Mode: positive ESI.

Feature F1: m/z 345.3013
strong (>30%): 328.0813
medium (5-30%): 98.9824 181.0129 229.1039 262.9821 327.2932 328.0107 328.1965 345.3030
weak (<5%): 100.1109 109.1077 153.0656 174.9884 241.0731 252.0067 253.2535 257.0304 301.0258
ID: Tentative composition C20H41O4+. A better scan would help confirm this. Much of the strong signal is not assigned to this ion. RT = 3.3 min

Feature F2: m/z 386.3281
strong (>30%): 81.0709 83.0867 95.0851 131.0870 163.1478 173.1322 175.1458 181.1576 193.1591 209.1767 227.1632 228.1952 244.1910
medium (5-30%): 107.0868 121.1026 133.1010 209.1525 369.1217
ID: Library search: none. Tentative formulas, best first: C22H44NO4+, score 0.29. Small ions: 173.1322 C13H17+, 163.1478 C12H19+, 133.1010 C10H13+, 95.0851 C7H11+, 83.0867 C6H11+, 81.0709 C6H9+. RT = 3.3 min

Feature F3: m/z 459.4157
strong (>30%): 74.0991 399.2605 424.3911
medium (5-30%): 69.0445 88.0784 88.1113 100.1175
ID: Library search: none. Formula: undetermined. Small ions: 88.1113 C5H14N+, 69.0445 C3H5N2+. RT = 3.3 min

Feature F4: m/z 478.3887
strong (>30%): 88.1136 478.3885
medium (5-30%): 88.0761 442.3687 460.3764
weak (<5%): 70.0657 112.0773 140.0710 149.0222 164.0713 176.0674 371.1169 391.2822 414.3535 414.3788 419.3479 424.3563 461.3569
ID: Composition C29H52NO4+; not identified further. RT = 3.3 min

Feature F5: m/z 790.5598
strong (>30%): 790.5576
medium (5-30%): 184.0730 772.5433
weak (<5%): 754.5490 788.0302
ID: Tentative composition C42H81NO10P+. A better scan would help confirm this. RT = 3.4 min

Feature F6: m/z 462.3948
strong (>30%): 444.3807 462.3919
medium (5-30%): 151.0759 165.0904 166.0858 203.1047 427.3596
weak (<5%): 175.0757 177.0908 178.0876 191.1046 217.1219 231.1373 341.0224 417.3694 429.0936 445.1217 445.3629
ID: Tentative composition C29H52NO3+. Another ion of the same compound would help confirm this. RT = 4.1 min

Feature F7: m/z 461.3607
strong (>30%): 419.3517 [C27H47O3+ loss of C2H2O] 461.3595 [C29H49O4+ (precursor)]
medium (5-30%): 401.3455 443.3520 [C29H47O3+ loss of H2O]
weak (<5%): 59.0638 83.0874 139.0385 155.0723 362.2147 397.3461 [C28H45O+ loss of CH2O2 + H2O] 398.9725 401.0727 401.2310 412.3383 415.3531 419.2411 419.3787 443.3801
ID: Tentative composition C29H49O4+. A better scan would help confirm this. Estimated probability 0.71. RT = 4.2 min

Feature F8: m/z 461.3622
strong (>30%): 443.3514 [C29H47O3+ loss of H2O] 461.3641 [C29H49O4+ (precursor)]
medium (5-30%): 149.0631 177.0534 179.0667 217.1200 245.1514 419.3516 [C27H47O3+ loss of C2H2O] 425.3366
weak (<5%): 167.0689 189.0844 191.0965 201.1265 218.0905 219.0998 231.1368 415.3317 415.3531
ID: C29H49O4+; most likely C29H48O4 as [M+H]+. No structure assigned. A better scan would help confirm this. Estimated probability 0.78. RT = 4.4 min.
Candidates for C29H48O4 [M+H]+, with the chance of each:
  Cc1c(O)c(C)c(C(=O)O)c2c1CCC(C)(CCCC(C)CCCC(C)CCCC(C)C)O2 (0.05)
  Cc1c(C)c2c(c(C(=O)O)c1O)CCC(C)(CCCC(C)CCCC(C)CCCC(C)C)O2 (0.05)
  something else (0.90)

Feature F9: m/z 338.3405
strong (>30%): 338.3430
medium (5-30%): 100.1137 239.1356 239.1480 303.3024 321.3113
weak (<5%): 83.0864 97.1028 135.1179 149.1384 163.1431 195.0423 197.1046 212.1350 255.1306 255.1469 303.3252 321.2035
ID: Tentative composition C22H44NO+. RT = 4.6 min

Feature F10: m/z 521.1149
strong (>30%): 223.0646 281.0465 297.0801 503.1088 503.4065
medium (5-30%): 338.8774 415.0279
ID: Reads as siloxane background ion. A better scan would help confirm this. Estimated probability 0.93. RT = 4.6 min

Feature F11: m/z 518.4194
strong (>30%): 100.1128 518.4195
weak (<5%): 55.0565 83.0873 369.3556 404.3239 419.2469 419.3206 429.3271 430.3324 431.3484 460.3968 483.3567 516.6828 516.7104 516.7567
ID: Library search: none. Tentative formulas, best first: C32H56NO4+, score 0.51. Assuming C32H56NO4+: fragment formulas: 430.3324 C27H44NO3+, 100.1128 C6H14N+. RT = 4.8 min

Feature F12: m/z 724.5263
strong (>30%): 583.5089 [C39H67O3+ loss of C2H8NO4P] 724.5265 [C41H75NO7P+ (precursor)]
medium (5-30%): 335.2584 [C21H35O3+] 337.2748 [C21H37O3+] 388.2631 390.2759 [C20H41NO4P+]
weak (<5%): 135.1185 147.1131 263.2379 277.2552 339.2933 361.2715 364.2674 446.3041 458.2605 458.2706 460.2815 [C23H43NO6P+] 706.5215 [C41H73NO6P+ loss of H2O]
ID: Tentatively the lipid PE O-36:5 (C41H74NO7P, [M+H]+). Estimated probability 0.61. RT = 6.4 min

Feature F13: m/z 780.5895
strong (>30%): 389.3047 [C25H41O3+] 780.5856 [C45H83NO7P+ (precursor)]
medium (5-30%): 392.2926 639.5699 [C43H75O3+ loss of C2H8NO4P]
weak (<5%): 184.0743 294.3160 307.2987 466.3295 512.3083 597.4877 721.4688 762.5789 778.0939
ID: Tentatively the lipid PE O-40:5 (C45H82NO7P, [M+H]+). Estimated probability 0.52. RT = 7.6 min

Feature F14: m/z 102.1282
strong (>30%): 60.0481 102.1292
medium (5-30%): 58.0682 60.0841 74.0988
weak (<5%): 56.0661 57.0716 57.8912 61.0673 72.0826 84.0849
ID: Tentative composition C6H16N+. RT = 7.9 min

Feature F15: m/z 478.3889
strong (>30%): 88.1130 [C5H14N+] 478.3864 [C29H52NO4+ (precursor)]
medium (5-30%): 88.0775 418.7953 427.7950 461.2912
weak (<5%): 149.0184 308.1703 426.3239 426.8195
ID: Composition C29H52NO4+; not identified further. A better scan would help confirm this. Estimated probability 0.95. RT = 8.0 min

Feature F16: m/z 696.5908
strong (>30%): 581.5405 696.5894 [C45H78NO4+ (precursor)]
medium (5-30%): 369.3525 [C27H45+] 579.5370 [C37H71O4+ loss of C8H7N] 579.5914 597.6093
weak (<5%): 100.1128 163.1537 175.1504 293.2148 328.1565 367.3344 [C27H43+] 580.5371 591.5854 597.5832 661.5460 678.6298 679.5718
ID: Tentative composition C45H78NO4+. Estimated probability 0.62. RT = 8.1 min

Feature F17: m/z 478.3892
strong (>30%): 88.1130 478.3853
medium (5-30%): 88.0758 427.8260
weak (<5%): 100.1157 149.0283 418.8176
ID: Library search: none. Tentative formulas, best first: C29H52NO4+, score 0.63. The first would be C29H51NO4 as [M+H]+. Assuming C29H52NO4+: main product ions: 88.1130 C5H14N+, 88.0758 C4H10NO+. RT = 8.1 min

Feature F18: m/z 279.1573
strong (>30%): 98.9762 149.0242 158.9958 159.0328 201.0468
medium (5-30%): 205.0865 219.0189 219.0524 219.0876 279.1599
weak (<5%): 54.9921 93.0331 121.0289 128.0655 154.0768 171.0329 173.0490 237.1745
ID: Probably not a sample metabolite as such: calcium adduct ion, CaC10H27N2O4+. Estimated probability 0.73. RT = 8.2 min

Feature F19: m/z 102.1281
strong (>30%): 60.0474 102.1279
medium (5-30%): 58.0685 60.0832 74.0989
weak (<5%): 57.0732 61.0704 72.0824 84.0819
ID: Tentative composition C6H16N+. Much of the strong signal is not assigned to this ion. RT = 8.4 min

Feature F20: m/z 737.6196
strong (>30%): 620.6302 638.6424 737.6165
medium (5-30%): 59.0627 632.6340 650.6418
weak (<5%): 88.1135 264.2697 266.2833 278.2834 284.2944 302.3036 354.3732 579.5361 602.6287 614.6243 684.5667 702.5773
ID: Composition C47H81N2O4+; not identified further. Another ion of the same compound would help confirm this. RT = 8.8 min

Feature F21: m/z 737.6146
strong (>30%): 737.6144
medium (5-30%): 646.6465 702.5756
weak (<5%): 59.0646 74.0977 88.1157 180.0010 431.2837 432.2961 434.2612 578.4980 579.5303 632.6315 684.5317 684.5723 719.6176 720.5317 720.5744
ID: Tentative composition C47H81N2O4+. Another ion of the same compound would help confirm this. RT = 9.0 min

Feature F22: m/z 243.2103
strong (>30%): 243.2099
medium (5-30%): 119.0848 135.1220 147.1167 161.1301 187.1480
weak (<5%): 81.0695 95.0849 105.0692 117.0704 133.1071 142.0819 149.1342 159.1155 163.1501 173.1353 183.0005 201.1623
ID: Tentative composition C18H27+. RT = 10.9 min

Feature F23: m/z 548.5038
strong (>30%): 149.0597 [C9H9O2+] 419.3517 [C27H47O3+ loss of C8H19N] 475.4148 [C31H55O3+ loss of C4H11N] 548.5045 [C35H66NO3+ (precursor)]
medium (5-30%): 107.0501 [C7H7O+] 163.1113 [C11H15O+] 167.0701 [C9H11O3+] 531.4772 [C35H63O3+ loss of NH3]
weak (<5%): 74.0980 88.1132 102.1270 205.1230 219.1759 [C15H23O+] 317.1067 489.2551 513.4035 531.4067
ID: Likely Irganox 1076, CCCCCCCCCCCCCCCCCCOC(=O)CCc1cc(C(C)(C)C)c(O)c(C(C)(C)C)c1 or a close isomer (C35H62O3, [M+NH4]+). Likely class: Fatty Acyls. Estimated probability 0.87. RT = 16.9 min.
Candidates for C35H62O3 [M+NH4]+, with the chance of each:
  Irganox 1076, CCCCCCCCCCCCCCCCCCOC(=O)CCc1cc(C(C)(C)C)c(O)c(C(C)(C)C)c1 (0.43)
  octadecyl 3-(2,3-ditert-butyl-4-hydroxyphenyl)propanoate, CCCCCCCCCCCCCCCCCCOC(=O)CCc1ccc(O)c(C(C)(C)C)c1C(C)(C)C (0.03)
  something else (0.54)

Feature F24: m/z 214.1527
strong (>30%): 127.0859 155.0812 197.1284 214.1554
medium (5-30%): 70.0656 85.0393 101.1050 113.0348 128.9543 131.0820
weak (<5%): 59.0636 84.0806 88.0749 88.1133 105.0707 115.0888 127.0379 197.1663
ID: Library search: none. Formula: undetermined. Small ions: 88.0749 C4H10NO+, 85.0393 C3H5N2O+. RT = 17.9 min

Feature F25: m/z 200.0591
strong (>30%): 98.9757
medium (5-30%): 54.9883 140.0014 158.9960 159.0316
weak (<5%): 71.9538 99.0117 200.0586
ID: Probably not a sample metabolite as such: calcium adduct ion, CaC7H14NO3+. Estimated probability 0.58. RT = 18.0 min

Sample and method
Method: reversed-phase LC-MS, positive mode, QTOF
Run type: pooled QC
Data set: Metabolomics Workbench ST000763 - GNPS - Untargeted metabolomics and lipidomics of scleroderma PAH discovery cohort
